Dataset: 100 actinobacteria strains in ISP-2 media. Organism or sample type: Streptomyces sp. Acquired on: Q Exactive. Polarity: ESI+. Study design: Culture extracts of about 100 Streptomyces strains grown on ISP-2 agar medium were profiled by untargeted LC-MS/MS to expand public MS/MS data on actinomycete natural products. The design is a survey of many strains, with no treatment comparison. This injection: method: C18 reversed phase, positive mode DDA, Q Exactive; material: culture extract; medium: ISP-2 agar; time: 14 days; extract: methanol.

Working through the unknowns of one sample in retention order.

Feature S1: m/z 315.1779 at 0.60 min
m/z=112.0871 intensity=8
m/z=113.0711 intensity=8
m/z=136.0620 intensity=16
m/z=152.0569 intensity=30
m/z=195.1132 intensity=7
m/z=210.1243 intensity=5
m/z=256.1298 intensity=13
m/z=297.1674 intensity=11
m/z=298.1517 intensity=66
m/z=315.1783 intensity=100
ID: Ion formula probably C12H23N6O4+.
Assigned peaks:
- 315.1783 = C12H23N6O4+ (precursor)
- 298.1517 = C12H20N5O4+ loss of NH3
- 297.1674 = C12H21N6O3+ loss of H2O
- 256.1298 = C11H18N3O4+ loss of CH5N3
- 210.1243 = C10H16N3O2+
- 195.1132 = C10H15N2O2+
- 152.0569 = C5H6N5O+
- 136.0620 = C5H6N5+
- 113.0711 = C5H9N2O+
- 112.0871 = C5H10N3+

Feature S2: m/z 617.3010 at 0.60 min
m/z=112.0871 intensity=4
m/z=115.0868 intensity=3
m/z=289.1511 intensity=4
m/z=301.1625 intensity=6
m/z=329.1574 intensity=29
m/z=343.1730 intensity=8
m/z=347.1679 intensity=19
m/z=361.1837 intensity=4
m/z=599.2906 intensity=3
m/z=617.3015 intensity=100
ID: Low-mass fragments fit 115.0868 C5H11N2O+. Candidate ion formulas, none certain: C31H45N4O7S+ (score 0.12, explains 100%). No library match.

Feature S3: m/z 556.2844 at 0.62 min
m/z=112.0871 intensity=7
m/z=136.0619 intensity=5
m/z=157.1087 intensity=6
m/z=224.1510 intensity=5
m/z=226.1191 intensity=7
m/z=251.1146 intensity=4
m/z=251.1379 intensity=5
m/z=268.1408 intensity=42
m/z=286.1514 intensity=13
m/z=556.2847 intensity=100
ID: Formula: undetermined. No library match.

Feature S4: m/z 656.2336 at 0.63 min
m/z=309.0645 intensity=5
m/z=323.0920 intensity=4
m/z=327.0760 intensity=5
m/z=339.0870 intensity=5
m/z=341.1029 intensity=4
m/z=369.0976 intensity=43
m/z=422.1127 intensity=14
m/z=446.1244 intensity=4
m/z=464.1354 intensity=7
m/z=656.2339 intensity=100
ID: Candidate ion formulas, none certain: C25H42N3O15S+ (score 0.16, explains 100%). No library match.

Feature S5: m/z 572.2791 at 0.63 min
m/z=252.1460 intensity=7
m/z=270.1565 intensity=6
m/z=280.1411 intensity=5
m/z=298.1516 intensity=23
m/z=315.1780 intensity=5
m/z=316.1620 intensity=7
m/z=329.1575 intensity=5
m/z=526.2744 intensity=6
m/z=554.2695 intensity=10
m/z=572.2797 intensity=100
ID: Precursor loses H2O to 554.2695, CH2O2 to 526.2744. Formula: undetermined. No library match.

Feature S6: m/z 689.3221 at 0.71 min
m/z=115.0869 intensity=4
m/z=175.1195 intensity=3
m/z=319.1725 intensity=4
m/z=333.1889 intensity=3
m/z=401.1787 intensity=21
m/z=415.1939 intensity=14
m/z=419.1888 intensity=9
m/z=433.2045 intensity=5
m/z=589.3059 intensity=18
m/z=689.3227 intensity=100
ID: Low-mass fragments fit 115.0869 C5H11N2O+. Formula: undetermined. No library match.

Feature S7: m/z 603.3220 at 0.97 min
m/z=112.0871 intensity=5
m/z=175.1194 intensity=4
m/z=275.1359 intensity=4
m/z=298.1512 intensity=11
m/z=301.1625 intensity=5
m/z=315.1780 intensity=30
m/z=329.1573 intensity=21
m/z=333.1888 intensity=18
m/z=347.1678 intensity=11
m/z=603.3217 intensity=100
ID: Formula: undetermined. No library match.

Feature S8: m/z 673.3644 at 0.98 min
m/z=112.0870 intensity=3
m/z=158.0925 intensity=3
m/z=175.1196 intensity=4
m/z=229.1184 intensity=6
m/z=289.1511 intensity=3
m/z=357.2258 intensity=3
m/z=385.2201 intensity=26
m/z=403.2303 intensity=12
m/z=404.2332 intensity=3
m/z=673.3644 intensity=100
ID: Ion C27H49N10O10+, likely [M+H]+ of C27H48N10O10; structure open.
Ranked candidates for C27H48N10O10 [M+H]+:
- 0.23 Salinichelin C, CCC(=O)NC(CCCN(O)C(C)=O)C(=O)NC(CCCN=C(N)N)C(=O)N(O)CCCC1NC(=O)C(CCCN(O)C=O)NC1=O
- 0.04 CCCC(=O)NC(CCCN(O)C=O)C(=O)NC(CCCNC(=N)N)C(=O)N(O)CCCC1NC(=O)C(CCCN(O)C=O)NC1=O (in silico)
- 0.73 none of these
Assigned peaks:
- 673.3644 = C27H49N10O10+ (precursor)
- 175.1196 = C6H15N4O2+
- 158.0925 = C6H12N3O2+
- 112.0870 = C5H10N3+
